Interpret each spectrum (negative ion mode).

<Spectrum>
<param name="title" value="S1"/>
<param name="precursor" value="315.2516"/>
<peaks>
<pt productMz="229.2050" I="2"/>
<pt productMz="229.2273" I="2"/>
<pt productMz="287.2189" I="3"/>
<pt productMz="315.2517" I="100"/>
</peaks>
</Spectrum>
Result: Tentative composition C18H35O4-. A better scan would help confirm this. RT = 1020 s CE 25.

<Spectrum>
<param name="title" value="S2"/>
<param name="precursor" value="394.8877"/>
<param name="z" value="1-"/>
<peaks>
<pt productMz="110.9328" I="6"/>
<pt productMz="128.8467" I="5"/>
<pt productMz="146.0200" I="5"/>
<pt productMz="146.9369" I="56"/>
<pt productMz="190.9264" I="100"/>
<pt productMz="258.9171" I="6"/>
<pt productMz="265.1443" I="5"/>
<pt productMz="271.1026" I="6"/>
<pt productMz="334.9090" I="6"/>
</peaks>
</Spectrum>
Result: Likely inorganic or metal-containing ion. RT = 1020 s CE 25.

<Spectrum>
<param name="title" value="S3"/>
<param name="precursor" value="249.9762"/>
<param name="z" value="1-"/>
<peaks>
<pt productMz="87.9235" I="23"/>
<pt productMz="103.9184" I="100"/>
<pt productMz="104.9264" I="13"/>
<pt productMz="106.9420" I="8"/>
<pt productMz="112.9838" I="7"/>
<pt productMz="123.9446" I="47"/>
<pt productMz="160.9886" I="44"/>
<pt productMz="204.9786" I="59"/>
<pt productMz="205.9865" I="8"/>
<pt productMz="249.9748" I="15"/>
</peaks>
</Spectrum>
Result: Likely inorganic or metal-containing ion. RT = 1020 s CE 25.

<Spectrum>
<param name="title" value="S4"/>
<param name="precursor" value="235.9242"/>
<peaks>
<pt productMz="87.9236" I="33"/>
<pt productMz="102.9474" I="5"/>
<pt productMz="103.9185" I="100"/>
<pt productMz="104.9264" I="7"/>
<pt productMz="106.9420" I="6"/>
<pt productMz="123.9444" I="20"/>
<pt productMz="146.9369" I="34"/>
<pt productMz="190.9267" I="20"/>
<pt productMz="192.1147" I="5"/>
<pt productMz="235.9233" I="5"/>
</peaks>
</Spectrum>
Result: Likely inorganic or metal-containing ion. RT = 1020 s CE 25.

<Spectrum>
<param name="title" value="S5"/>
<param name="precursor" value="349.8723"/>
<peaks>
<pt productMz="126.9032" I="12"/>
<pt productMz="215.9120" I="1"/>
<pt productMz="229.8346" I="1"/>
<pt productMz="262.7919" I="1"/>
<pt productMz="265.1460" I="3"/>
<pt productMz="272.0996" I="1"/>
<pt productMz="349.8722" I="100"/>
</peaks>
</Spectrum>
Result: Likely inorganic or metal-containing ion. A better scan would help confirm this. RT = 1020 s CE 25.

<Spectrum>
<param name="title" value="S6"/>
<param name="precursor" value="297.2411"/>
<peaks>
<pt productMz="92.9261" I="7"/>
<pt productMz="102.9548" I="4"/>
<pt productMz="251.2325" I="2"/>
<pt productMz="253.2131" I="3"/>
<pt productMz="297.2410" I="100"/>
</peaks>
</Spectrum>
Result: The ion is C18H33O3-. A better scan would help confirm this. RT = 1021 s CE 25.

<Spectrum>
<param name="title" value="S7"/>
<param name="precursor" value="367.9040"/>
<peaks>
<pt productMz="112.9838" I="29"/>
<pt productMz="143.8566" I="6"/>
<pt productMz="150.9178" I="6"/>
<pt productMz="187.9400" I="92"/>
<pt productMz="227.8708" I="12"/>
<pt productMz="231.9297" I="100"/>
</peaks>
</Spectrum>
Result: Likely inorganic or metal-containing ion. RT = 1021 s CE 25.

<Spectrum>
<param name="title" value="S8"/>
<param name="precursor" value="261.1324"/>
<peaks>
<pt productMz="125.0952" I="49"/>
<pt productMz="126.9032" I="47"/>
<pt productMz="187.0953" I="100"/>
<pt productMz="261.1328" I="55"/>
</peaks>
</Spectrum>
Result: Tentative composition C12H21O6-. A better scan would help confirm this. RT = 1021 s CE 25.
Peak assignments: 261.1328 precursor | 187.0953 C9H15O4- (loss of C3H6O2) | 125.0952 C8H13O- (loss of C4H8O5)

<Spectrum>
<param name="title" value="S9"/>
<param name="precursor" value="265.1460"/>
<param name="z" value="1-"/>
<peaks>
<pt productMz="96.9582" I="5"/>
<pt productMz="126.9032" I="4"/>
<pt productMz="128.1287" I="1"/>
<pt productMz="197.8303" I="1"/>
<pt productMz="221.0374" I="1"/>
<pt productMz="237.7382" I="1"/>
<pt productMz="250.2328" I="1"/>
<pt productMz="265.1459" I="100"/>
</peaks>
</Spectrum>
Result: Tentative composition C12H25O4S-. A better scan would help confirm this. RT = 1022 s CE 25.

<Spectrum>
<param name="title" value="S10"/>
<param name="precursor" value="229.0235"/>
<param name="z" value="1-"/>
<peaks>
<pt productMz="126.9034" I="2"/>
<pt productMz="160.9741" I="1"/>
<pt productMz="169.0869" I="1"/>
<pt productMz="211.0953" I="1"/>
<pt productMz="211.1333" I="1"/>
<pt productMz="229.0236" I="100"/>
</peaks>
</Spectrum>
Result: Likely inorganic or metal-containing ion. A better scan would help confirm this. RT = 1022 s CE 25.

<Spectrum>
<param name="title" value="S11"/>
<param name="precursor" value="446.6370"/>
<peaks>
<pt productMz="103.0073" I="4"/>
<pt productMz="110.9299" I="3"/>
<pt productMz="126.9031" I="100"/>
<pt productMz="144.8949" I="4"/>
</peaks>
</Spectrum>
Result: Likely inorganic or metal-containing ion. A better scan would help confirm this. RT = 1022 s CE 25.

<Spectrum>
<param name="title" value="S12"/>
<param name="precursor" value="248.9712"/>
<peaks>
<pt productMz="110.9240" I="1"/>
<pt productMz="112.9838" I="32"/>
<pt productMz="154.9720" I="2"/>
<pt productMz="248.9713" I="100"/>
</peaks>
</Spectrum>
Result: Likely inorganic or metal-containing ion. A better scan would help confirm this. RT = 1022 s CE 25.

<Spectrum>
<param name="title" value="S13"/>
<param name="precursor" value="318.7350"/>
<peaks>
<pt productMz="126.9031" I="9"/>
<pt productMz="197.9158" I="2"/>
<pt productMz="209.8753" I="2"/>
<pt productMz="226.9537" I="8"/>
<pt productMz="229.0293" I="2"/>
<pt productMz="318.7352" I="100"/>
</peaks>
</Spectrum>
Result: Likely inorganic or metal-containing ion. RT = 1022 s CE 25.

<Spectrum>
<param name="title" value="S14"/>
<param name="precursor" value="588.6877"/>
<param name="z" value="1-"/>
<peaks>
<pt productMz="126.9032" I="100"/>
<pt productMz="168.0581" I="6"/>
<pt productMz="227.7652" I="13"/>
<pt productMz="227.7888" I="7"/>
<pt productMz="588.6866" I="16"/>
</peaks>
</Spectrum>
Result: Likely inorganic or metal-containing ion. RT = 1022 s CE 25.

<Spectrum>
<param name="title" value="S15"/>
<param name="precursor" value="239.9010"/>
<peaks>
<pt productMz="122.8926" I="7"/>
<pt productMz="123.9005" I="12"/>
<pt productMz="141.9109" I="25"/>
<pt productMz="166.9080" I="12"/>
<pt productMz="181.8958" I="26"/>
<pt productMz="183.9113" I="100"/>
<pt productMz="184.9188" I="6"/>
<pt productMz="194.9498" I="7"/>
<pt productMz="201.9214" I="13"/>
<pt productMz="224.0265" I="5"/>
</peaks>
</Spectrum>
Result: Likely inorganic or metal-containing ion. RT = 1023 s CE 25.

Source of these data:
Organism or sample type: Mus musculus
Acquired on: Thermo Q Exactive Plus Orbitrap
Study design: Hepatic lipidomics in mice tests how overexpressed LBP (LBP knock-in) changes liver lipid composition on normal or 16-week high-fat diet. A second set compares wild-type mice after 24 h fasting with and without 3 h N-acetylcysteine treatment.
Sample metadata: material: liver; genotype: LBP overexpression knock-in (LBP KI/KI); treatment: high-fat diet; method: negative mode, reversed phase C18; time: 16 weeks
Study: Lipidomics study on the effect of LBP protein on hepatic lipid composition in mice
